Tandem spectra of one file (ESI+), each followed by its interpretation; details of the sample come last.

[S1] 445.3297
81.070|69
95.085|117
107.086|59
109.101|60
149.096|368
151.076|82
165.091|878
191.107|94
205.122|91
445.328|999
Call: Low-mass fragments fit 151.076 C9H11O2+, 149.096 C10H13O+, 109.101 C8H13+, 107.086 C8H11+, 95.085 C7H11+, 81.070 C6H9+. Formula candidates: C28H45O4+ 0.32. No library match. Retention 11.3 min.

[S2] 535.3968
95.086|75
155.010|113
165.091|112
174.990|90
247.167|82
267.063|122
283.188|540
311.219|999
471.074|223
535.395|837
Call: Ion formula probably C30H56NaO6+. A better scan would help confirm this. Retention 11.4 min.
Peak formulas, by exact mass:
  95.086 C7H11+
  165.091 C10H13O2+
  247.167 C14H24NaO2+
  283.188 C14H28NaO4+
  311.219 C16H32NaO4+
  535.395 precursor

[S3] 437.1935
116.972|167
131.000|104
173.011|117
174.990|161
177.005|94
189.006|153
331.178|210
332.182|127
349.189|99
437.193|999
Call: Formula: undetermined. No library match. Retention 11.4 min.

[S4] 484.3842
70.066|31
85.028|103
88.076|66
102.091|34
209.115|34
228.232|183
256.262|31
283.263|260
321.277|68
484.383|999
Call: Low-mass fragments fit 102.091 C5H12NO+, 88.076 C4H10NO+, 85.028 C4H5O2+, 70.066 C4H8N+. Formula: undetermined. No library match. Retention 11.4 min.

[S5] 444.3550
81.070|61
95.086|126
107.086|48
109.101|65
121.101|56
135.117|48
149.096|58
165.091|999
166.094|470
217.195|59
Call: Ion formula C29H47O3+; adduct and structure open. Likely class: Prenol lipids. What was isolated is the M+1 isotope of that ion. Retention 11.6 min.

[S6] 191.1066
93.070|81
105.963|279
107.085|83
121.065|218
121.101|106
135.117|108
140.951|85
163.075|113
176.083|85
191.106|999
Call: Ion formula C12H15O2+; adduct and structure open. Possibly formed in the source. Retention 11.7 min.
Peak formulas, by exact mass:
  93.070 C7H9+ loss of C5H6O2
  107.085 C8H11+ loss of C4H4O2
  121.065 C8H9O+ loss of C4H6O
  121.101 C9H13+ loss of C3H2O2
  135.117 C10H15+ loss of C2O2
  163.075 C10H11O2+ loss of C2H4
  176.083 C11H12O2+•
  191.106 precursor

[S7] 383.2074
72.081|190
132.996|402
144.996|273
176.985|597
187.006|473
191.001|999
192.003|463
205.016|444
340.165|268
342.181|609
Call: Low-mass fragments fit 72.081 C4H10N+. Formula: undetermined. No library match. Retention 11.7 min.

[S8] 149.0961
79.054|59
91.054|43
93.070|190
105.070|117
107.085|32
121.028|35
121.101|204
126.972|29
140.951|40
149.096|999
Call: Likely formula C10H12O ([M+H]+, ion C10H13O+). Retention 11.8 min.
Peak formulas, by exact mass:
  79.054 C6H7+ loss of C4H6O
  91.054 C7H7+ loss of C3H6O
  93.070 C7H9+ loss of C3H4O
  105.070 C8H9+ loss of C2H4O
  107.085 C8H11+ loss of C2H2O
  121.101 C9H13+ loss of CO
  149.096 precursor
Structure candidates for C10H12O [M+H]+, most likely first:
  Mesitaldehyde, Cc1cc(C)c(C=O)c(C)c1, p=0.05
  Cuminaldehyde, CC(C)c1ccc(C=O)cc1, p=0.03
  2,4,5-trimethylbenzaldehyde, Cc1cc(C)c(C=O)cc1C, p=0.03
  other, p=0.89

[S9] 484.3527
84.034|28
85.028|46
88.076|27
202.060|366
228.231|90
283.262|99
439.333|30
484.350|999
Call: Low-mass fragments fit 88.076 C4H10NO+, 85.028 C4H5O2+. Formula: undetermined. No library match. Retention 11.8 min.

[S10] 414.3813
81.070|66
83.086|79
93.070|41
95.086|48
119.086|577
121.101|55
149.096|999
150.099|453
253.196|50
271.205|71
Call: Low-mass fragments fit 149.096 C10H13O+, 121.101 C9H13+, 119.086 C9H11+, 83.086 C6H11+, 81.070 C6H9+. Formula: undetermined. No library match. Retention 11.8 min.

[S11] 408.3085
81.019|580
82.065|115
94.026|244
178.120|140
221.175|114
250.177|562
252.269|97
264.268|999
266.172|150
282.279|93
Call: Low-mass fragments fit 82.065 C5H8N+. Formula: undetermined. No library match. Retention 11.9 min.

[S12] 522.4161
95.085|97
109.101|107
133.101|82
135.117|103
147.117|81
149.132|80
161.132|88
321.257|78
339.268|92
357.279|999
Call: Low-mass fragments fit 161.132 C12H17+, 149.132 C11H17+, 147.117 C11H15+, 135.117 C10H15+, 133.101 C10H13+, 109.101 C8H13+, 95.085 C7H11+. Formula: undetermined. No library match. Retention 11.9 min.

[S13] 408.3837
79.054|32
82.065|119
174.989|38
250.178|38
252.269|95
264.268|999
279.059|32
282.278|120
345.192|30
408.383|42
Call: Likely formula C26H51NO3 ([M+H-H2O]+, ion C26H50NO2+). Likely class: Sphingolipids. Retention 11.9 min.
Peak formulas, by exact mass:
  82.065 C5H8N+
  252.269 C17H34N+
  264.268 C18H34N+
  282.278 C18H36NO+
  408.383 precursor

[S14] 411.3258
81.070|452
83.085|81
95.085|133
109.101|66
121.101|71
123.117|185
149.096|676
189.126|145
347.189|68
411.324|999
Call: Likely formula C28H42O2 ([M+H]+, ion C28H43O2+). Retention 12.1 min.
Peak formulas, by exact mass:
  81.070 C6H9+
  83.085 C6H11+
  95.085 C7H11+
  109.101 C8H13+
  121.101 C9H13+
  123.117 C9H15+
  149.096 C10H13O+
  189.126 C13H17O+
  411.324 precursor
Structure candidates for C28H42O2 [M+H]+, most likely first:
  C=C(C=CC(C)C1CCC2C3C(=O)C=C4CC(O)CCC4(C)C3CCC12C)C(C)C (in silico), p=0.14
  other, p=0.86

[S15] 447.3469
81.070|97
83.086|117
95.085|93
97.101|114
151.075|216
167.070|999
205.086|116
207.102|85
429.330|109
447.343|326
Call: Ion formula probably C28H47O4+. Retention 12.3 min.
Peak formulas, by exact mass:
  81.070 C6H9+
  83.086 C6H11+
  95.085 C7H11+
  97.101 C7H13+
  151.075 C9H11O2+
  167.070 C9H11O3+
  205.086 C12H13O3+
  207.102 C12H15O3+
  447.343 precursor

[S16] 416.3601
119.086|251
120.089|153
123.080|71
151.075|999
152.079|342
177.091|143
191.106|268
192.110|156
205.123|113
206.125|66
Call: Ion formula C28H47O2+; adduct and structure open. What was isolated is the M+1 isotope of that ion. Retention 12.3 min.

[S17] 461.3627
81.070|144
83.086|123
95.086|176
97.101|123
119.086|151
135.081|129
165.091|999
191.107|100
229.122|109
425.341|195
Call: [M+H]+ of C29H48O4; a weak lead is 13'-carboxy-alpha-tocopherol, Cc1c(C)c2c(c(C)c1O)CCC(C)(CCCC(C)CCCC(C)CCCC(C)C(=O)O)O2 or something close to it. Likely class: Prenol lipids. Retention 12.3 min.
Peak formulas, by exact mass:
  81.070 C6H9+
  83.086 C6H11+
  95.086 C7H11+
  97.101 C7H13+
  119.086 C9H11+
  135.081 C9H11O+
  165.091 C10H13O2+
  191.107 C12H15O2+
  229.122 C15H17O2+
  425.341 C29H45O2+ loss of 2 H2O
Structure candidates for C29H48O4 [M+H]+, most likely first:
  13'-carboxy-alpha-tocopherol, Cc1c(C)c2c(c(C)c1O)CCC(C)(CCCC(C)CCCC(C)CCCC(C)C(=O)O)O2, p=0.32
  other, p=0.68

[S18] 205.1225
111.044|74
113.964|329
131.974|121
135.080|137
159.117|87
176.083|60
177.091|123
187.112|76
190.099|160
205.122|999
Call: Ion formula C13H17O2+; adduct and structure open. Retention 12.3 min.
Peak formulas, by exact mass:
  111.044 C6H7O2+ loss of C7H10
  135.080 C9H11O+ loss of C4H6O
  159.117 C12H15+ loss of CH2O2
  176.083 C11H12O2+•
  177.091 C11H13O2+ loss of C2H4
  187.112 C13H15O+ loss of H2O
  190.099 C12H14O2+•
  205.122 precursor
Structure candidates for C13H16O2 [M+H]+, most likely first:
  2,5,7,8-tetramethyl-2H-chromen-6-ol, Cc1c(C)c2c(c(C)c1O)C=CC(C)O2, p=0.15
  2,2,5,8-tetramethylchromen-6-ol, Cc1cc(O)c(C)c2c1OC(C)(C)C=C2, p=0.06
  other, p=0.79

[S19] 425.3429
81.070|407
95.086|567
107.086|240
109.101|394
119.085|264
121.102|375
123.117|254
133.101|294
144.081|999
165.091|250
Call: Ion formula C29H45O2+; adduct and structure open. Retention 12.5 min.
Peak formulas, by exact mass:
  81.070 C6H9+
  95.086 C7H11+
  107.086 C8H11+
  109.101 C8H13+
  119.085 C9H11+
  121.102 C9H13+
  123.117 C9H15+
  133.101 C10H13+
  165.091 C10H13O2+

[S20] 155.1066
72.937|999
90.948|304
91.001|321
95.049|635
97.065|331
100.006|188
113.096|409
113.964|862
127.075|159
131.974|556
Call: Ion formula probably C9H15O2+. Much of the strong signal is not assigned to this ion. Retention 12.5 min.

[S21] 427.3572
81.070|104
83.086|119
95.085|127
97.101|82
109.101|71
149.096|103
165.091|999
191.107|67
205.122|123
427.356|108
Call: [M+H]+ of C29H46O2; a weak lead is CC(C)=CCCC(C)=CCCC(C)CCCC1(C)CCc2c(C)c(O)c(C)c(C)c2O1 or something close to it. Likely class: Prenol lipids. Retention 12.9 min.
Peak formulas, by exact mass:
  81.070 C6H9+
  83.086 C6H11+
  95.085 C7H11+
  97.101 C7H13+
  109.101 C8H13+
  149.096 C10H13O+
  165.091 C10H13O2+
  191.107 C12H15O2+
  205.122 C13H17O2+
  427.356 precursor
Structure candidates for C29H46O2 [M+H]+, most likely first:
  CC(C)=CCCC(C)=CCCC(C)CCCC1(C)CCc2c(C)c(O)c(C)c(C)c2O1, p=0.17
  other, p=0.83

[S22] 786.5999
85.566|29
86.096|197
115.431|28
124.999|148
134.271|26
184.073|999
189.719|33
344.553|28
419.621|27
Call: Ion formula C44H85NO8P+; adduct and structure open. Likely class: Glycerophospholipids. Retention 13.0 min.
Peak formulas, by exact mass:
  86.096 C5H12N+
  124.999 C2H6O4P+
  184.073 C5H15NO4P+

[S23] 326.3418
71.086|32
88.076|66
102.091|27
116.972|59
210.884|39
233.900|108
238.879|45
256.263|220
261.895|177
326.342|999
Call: Ion formula probably C21H44NO+. Retention 13.1 min.

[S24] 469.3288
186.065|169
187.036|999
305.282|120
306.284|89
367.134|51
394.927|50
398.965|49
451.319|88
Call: Ion formula probably C28H46NaO4+. Retention 13.3 min.
Peak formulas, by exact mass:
  186.065 C10H11NaO2+•
  187.036 C9H8NaO3+
  305.282 C19H38NaO+
  451.319 C28H44NaO3+ loss of H2O

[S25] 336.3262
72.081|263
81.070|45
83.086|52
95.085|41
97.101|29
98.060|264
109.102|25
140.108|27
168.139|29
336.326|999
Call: Likely formula C22H41NO ([M+H]+, ion C22H42NO+). Likely class: Pyrrolidines. Retention 13.3 min.
Peak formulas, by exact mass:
  72.081 C4H10N+
  81.070 C6H9+
  83.086 C6H11+
  95.085 C7H11+
  97.101 C7H13+
  98.060 C5H8NO+
  109.102 C8H13+
  140.108 C8H14NO+
  168.139 C10H18NO+
  336.326 precursor

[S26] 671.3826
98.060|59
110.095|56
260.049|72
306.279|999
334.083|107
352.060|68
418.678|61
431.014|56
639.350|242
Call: Ion formula probably C38H56ClN2O6+. A better scan would help confirm this. Retention 13.5 min.
Peak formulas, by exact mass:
  98.060 C5H8NO+
  306.279 C20H36NO+
  334.083 C17H17ClNO4+
Structure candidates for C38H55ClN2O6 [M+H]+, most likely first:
  CCCCCCCCC=CCCCCCCCC(=O)NCCOCc1nc(C)c(C(=O)OC)c(-c2ccccc2Cl)c1C(=O)OCC (in silico), p=0.13
  other, p=0.87

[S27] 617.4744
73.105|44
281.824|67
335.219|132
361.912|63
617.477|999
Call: Ion formula probably C36H66NaO6+. Another ion of the same compound would help confirm this. Retention 13.6 min.

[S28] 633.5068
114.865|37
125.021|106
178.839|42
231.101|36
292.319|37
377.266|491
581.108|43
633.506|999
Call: Ion formula probably C37H70NaO6+. Another ion of the same compound would help confirm this. Retention 13.6 min.
Peak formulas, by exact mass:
  125.021 C4H6NaO3+
  377.266 C21H38NaO4+
  633.506 precursor

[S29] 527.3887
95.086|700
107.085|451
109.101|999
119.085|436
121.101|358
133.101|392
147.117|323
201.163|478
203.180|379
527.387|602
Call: Formula candidates: C37H51O2+ 0.86; C29H55N2O4S+ 0.13. Assuming C37H51O2+: fragment formulas: 203.180 C15H23+, 201.163 C15H21+, 147.117 C11H15+, 133.101 C10H13+, 121.101 C9H13+, 119.085 C9H11+, 109.101 C8H13+, 107.085 C8H11+, 95.086 C7H11+. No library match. Retention 13.7 min.

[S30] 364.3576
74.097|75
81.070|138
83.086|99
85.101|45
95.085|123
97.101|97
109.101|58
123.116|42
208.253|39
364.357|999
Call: Probably FA 20:2 amide of isobutylamine, C24H45NO, as [M+H]+. Retention 13.7 min.
Peak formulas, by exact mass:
  74.097 C4H12N+
  81.070 C6H9+
  83.086 C6H11+
  85.101 C6H13+
  95.085 C7H11+
  97.101 C7H13+
  109.101 C8H13+
  123.116 C9H15+
  364.357 precursor

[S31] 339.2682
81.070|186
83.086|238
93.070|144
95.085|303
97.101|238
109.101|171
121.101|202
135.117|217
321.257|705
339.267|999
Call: Ion formula probably C24H35O+. Retention 13.8 min.
Peak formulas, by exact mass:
  81.070 C6H9+
  83.086 C6H11+
  93.070 C7H9+
  95.085 C7H11+
  97.101 C7H13+
  109.101 C8H13+
  121.101 C9H13+
  135.117 C10H15+
  321.257 C24H33+ loss of H2O
  339.267 precursor

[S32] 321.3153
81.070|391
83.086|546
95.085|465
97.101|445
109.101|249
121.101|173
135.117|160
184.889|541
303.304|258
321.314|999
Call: Likely formula C22H42O2 ([M+H-H2O]+, ion C22H41O+). Retention 13.9 min.
Peak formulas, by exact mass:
  81.070 C6H9+
  83.086 C6H11+
  95.085 C7H11+
  97.101 C7H13+
  109.101 C8H13+
  121.101 C9H13+
  135.117 C10H15+
  303.304 C22H39+ loss of H2O
  321.314 precursor

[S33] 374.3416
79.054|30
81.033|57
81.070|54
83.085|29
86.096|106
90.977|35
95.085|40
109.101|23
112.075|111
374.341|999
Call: Likely formula C25H43NO ([M+H]+, ion C25H44NO+). Likely class: Piperidines. Retention 14.2 min.
Peak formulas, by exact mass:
  79.054 C6H7+
  81.033 C5H5O+
  81.070 C6H9+
  83.085 C6H11+
  86.096 C5H12N+
  95.085 C7H11+
  109.101 C8H13+
  112.075 C6H10NO+
  374.341 precursor

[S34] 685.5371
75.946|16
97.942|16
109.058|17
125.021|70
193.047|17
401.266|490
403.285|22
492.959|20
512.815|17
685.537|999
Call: Formula candidates: C41H74NaO6+ 0.17. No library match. Retention 14.9 min.

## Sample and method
Listed for the study as a whole: Homo sapiens, Solanum lycopersicum
Acquired on: Q Exactive
Sample metadata: material: mixture of extracts; extract: 70/30 methanol/water, SPE; group: mixture percent fecal 1_fecal 2_tomato_serum: 0_75_0_25; method: C18-polar chromatography, positive mode, Q Exactive
Dataset: Gradient benchmark dataset for ordination methods (q-Orbitrap data only)
